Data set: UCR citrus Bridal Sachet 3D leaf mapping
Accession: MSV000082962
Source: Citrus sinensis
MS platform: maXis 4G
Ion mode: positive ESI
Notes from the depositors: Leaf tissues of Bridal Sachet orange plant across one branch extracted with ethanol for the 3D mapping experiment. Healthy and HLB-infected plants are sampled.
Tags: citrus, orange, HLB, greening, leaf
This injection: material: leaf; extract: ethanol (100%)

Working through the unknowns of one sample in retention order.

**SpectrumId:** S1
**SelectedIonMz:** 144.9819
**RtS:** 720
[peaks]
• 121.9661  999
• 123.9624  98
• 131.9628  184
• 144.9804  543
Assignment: Reads as inorganic or metal-containing ion. Estimated probability 0.80.

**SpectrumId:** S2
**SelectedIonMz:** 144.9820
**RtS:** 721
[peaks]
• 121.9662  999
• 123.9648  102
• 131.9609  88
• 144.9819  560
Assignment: Reads as inorganic or metal-containing ion. Estimated probability 0.80.

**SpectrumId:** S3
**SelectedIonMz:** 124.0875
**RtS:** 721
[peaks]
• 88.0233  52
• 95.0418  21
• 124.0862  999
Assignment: The ion is C6H10N3+. A better scan would help confirm this.

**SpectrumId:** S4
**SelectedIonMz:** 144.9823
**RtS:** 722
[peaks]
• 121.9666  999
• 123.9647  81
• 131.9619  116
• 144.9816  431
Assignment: Reads as inorganic or metal-containing ion. Estimated probability 0.80.

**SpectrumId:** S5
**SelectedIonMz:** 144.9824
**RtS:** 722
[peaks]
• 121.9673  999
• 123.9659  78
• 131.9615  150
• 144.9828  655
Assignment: Reads as inorganic or metal-containing ion. Estimated probability 0.80.

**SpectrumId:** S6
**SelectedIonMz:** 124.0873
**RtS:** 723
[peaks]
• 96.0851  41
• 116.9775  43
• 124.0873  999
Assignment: The ion is C6H10N3+. A better scan would help confirm this.

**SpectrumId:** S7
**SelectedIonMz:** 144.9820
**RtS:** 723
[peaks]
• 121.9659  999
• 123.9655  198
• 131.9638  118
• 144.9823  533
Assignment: Reads as inorganic or metal-containing ion. Estimated probability 0.80.

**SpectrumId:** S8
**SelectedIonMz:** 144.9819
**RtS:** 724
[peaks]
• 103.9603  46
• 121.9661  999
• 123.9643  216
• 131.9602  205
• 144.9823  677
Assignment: Reads as inorganic or metal-containing ion. Estimated probability 0.80.

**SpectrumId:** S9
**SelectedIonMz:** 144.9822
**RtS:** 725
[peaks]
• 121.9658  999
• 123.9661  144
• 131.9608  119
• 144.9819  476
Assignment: Reads as inorganic or metal-containing ion. Estimated probability 0.80.

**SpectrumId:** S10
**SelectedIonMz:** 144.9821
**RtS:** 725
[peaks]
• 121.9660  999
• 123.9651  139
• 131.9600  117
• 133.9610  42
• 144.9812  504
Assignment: Reads as inorganic or metal-containing ion. Estimated probability 0.80.

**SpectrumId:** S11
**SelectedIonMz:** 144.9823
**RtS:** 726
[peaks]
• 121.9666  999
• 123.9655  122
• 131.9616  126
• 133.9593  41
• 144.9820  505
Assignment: Reads as inorganic or metal-containing ion. Estimated probability 0.80.

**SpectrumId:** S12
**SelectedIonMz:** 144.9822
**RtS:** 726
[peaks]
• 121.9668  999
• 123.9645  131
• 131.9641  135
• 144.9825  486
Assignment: Reads as inorganic or metal-containing ion. Estimated probability 0.80.

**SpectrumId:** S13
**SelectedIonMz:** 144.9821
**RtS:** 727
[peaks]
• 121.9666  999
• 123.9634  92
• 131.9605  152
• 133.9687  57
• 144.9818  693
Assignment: Reads as inorganic or metal-containing ion. Estimated probability 0.80.

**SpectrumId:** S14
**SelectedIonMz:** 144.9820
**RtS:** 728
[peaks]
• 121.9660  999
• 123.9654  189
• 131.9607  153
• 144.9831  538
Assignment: Reads as inorganic or metal-containing ion. Estimated probability 0.80.

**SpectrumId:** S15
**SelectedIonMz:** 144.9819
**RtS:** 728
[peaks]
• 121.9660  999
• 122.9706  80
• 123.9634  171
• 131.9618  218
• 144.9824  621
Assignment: Reads as inorganic or metal-containing ion. Estimated probability 0.80.
